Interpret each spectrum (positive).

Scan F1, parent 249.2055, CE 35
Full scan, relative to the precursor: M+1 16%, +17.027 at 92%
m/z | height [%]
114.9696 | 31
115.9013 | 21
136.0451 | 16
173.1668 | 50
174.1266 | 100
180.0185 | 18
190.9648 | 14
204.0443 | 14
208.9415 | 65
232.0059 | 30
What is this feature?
The ion is C13H29O4+. This scan alone may not settle the call. Some main peaks are unassigned, so the spectrum may be mixed. RT 6.7 min.

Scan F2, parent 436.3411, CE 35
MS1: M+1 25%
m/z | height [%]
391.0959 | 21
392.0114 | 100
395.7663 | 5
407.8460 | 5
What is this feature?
Tentative composition C26H46NO4+. This scan alone may not settle the call. Some main peaks are unassigned, so the spectrum may be mixed. RT 6.6 min.

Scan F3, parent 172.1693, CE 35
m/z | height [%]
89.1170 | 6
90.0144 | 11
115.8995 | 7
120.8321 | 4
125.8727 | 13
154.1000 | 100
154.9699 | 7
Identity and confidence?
Tentative composition C10H22NO+. Some main peaks are unassigned, so the spectrum may be mixed. RT 6.9 min.

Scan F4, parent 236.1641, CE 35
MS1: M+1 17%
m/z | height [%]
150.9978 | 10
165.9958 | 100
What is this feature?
Tentative composition C14H22NO2+. This scan alone may not settle the call. Some main peaks are unassigned, so the spectrum may be mixed. RT 7.0 min.

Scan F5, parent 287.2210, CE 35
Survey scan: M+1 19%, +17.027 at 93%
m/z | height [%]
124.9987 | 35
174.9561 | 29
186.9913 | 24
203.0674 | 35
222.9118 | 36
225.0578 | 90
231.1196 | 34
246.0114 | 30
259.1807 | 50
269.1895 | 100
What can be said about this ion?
Formula: undetermined. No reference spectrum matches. RT 7.7 min.

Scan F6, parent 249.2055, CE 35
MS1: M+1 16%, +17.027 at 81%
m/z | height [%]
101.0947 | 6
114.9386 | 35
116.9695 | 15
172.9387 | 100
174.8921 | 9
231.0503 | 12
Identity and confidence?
The ion is C13H29O4+. This scan alone may not settle the call. Some main peaks are unassigned, so the spectrum may be mixed. RT 7.2 min.

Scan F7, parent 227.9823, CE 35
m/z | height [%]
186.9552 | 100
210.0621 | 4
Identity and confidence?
Ranked ion formulas (unconfirmed): C6H8Cl2NO4+ (46% of fragment height). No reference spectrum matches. RT 6.9 min.

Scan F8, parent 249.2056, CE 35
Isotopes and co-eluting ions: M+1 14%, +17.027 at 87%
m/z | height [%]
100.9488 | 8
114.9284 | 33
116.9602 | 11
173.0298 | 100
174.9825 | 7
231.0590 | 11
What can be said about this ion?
The ion is C13H29O4+. This scan alone may not settle the call. Some main peaks are unassigned, so the spectrum may be mixed. RT 7.3 min.

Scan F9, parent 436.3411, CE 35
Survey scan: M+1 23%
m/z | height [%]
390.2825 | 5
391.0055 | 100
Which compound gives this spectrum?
Tentative composition C26H46NO4+. This scan alone may not settle the call. Some main peaks are unassigned, so the spectrum may be mixed. RT 6.5 min.

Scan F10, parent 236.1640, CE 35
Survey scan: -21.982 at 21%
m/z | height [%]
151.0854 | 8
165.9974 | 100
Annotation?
Tentative composition C14H22NO2+. Some main peaks are unassigned, so the spectrum may be mixed. RT 7.0 min.

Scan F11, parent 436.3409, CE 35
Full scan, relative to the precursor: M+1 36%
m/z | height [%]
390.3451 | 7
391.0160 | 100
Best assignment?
Tentative composition C26H46NO4+. This scan alone may not settle the call. Some main peaks are unassigned, so the spectrum may be mixed. RT 7.4 min.

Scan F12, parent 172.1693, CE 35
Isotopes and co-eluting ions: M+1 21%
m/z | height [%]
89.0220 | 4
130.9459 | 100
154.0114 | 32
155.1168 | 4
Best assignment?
Tentative composition C10H22NO+. Some main peaks are unassigned, so the spectrum may be mixed. RT 6.8 min.

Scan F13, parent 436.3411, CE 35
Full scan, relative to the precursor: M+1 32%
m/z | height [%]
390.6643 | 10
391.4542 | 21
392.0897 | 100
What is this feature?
Tentative composition C26H46NO4+. This scan alone may not settle the call. Some main peaks are unassigned, so the spectrum may be mixed. RT 7.3 min.

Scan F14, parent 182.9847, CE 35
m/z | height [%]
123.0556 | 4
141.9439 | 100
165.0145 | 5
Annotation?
Likely inorganic or metal-containing ion. This scan alone may not settle the call. Estimated probability 0.78. RT 7.6 min.

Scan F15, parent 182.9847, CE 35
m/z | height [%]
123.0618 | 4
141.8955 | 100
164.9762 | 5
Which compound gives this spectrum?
Likely inorganic or metal-containing ion. Estimated probability 0.65. RT 7.3 min.

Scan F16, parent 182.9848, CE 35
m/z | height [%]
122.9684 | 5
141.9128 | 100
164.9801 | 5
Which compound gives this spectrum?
Likely inorganic or metal-containing ion. Estimated probability 0.65. The spectrum may be mixed. RT 6.8 min.

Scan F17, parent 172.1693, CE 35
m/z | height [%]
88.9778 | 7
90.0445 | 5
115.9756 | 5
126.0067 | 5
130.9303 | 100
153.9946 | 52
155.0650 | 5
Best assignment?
Tentative composition C10H22NO+. This scan alone may not settle the call. Some main peaks are unassigned, so the spectrum may be mixed. The spectrum may be mixed. RT 7.3 min.

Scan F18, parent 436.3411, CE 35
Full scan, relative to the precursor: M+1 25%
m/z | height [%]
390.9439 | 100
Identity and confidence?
Tentative composition C26H46NO4+. This scan alone may not settle the call. Some main peaks are unassigned, so the spectrum may be mixed. RT 6.6 min.

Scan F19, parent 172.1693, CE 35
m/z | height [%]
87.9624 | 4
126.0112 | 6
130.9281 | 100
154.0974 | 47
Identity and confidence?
Tentative composition C10H22NO+. Some main peaks are unassigned, so the spectrum may be mixed. RT 7.6 min.

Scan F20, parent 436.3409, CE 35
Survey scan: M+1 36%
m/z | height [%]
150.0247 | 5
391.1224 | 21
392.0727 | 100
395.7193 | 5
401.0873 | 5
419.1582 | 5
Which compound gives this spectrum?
Tentative composition C26H46NO4+. This scan alone may not settle the call. Some main peaks are unassigned, so the spectrum may be mixed. RT 7.4 min.

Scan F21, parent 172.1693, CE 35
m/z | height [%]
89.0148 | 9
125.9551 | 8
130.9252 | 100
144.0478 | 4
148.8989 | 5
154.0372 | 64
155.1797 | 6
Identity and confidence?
Tentative composition C10H22NO+. Some main peaks are unassigned, so the spectrum may be mixed. The spectrum may be mixed. RT 7.7 min.

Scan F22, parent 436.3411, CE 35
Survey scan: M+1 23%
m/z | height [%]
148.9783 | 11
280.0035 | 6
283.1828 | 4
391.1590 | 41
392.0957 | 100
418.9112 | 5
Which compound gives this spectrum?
Tentative composition C26H46NO4+. This scan alone may not settle the call. Some main peaks are unassigned, so the spectrum may be mixed. RT 6.5 min.

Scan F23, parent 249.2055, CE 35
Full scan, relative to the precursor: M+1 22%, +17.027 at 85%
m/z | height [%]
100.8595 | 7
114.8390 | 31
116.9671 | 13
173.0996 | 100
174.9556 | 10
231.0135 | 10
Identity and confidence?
The ion is C13H29O4+. This scan alone may not settle the call. Some main peaks are unassigned, so the spectrum may be mixed. RT 6.8 min.

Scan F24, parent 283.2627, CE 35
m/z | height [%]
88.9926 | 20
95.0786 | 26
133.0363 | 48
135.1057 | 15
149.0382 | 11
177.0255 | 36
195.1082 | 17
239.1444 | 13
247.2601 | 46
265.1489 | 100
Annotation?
Tentative composition C18H35O2+. Some main peaks are unassigned, so the spectrum may be mixed. RT 7.2 min.

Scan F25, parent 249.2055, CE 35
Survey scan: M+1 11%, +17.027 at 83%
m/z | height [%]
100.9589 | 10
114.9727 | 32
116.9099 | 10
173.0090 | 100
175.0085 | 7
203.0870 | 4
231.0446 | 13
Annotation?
The ion is C13H29O4+. This scan alone may not settle the call. Some main peaks are unassigned, so the spectrum may be mixed. RT 6.8 min.

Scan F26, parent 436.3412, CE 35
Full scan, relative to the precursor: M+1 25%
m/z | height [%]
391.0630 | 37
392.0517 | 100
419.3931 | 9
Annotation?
Tentative composition C26H46NO4+. This scan alone may not settle the call. Some main peaks are unassigned, so the spectrum may be mixed. RT 7.4 min.

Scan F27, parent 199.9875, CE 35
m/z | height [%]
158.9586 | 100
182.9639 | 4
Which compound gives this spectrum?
Likely inorganic or metal-containing ion. Estimated probability 0.65. RT 7.3 min.

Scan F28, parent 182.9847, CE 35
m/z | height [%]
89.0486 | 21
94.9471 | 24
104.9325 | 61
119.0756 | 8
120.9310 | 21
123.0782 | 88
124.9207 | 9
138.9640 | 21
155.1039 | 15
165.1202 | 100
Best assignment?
Likely iron adduct ion: FeC5H7N2O2+. This scan alone may not settle the call. Estimated probability 0.73. RT 7.2 min.

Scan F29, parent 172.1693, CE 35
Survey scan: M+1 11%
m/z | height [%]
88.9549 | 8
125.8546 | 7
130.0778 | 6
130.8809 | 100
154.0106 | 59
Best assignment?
Tentative composition C10H22NO+. This scan alone may not settle the call. Some main peaks are unassigned, so the spectrum may be mixed. RT 7.3 min.

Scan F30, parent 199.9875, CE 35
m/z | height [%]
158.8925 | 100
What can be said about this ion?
Likely inorganic or metal-containing ion. Estimated probability 0.65. RT 6.9 min.

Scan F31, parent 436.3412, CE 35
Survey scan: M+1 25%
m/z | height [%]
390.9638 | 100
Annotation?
Tentative composition C26H46NO4+. This scan alone may not settle the call. Some main peaks are unassigned, so the spectrum may be mixed. RT 7.4 min.

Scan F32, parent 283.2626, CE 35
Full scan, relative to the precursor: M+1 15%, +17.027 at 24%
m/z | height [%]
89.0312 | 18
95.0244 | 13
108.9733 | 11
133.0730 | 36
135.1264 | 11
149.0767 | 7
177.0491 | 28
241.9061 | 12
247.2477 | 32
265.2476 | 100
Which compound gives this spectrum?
Tentative composition C18H35O2+. Some main peaks are unassigned, so the spectrum may be mixed. RT 6.7 min.

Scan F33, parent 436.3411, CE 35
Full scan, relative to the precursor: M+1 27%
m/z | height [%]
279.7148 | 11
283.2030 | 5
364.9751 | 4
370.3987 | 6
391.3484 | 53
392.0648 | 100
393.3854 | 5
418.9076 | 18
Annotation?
Tentative composition C26H46NO4+. This scan alone may not settle the call. Some main peaks are unassigned, so the spectrum may be mixed. RT 6.5 min.

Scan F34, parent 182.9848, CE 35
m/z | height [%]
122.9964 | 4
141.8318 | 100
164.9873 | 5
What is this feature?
Likely inorganic or metal-containing ion. Estimated probability 0.65. RT 6.8 min.

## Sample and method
Listed for the study as a whole: Petroselinum crispum, blank sample
Instrument: LTQ-FT (Thermo Fisher Scientific)
Sample: cultivar: Paramount; treatment: greenhouse grown; organism: Petroselinum crispum
Data set: LC-MS analysis of parsley
Accession: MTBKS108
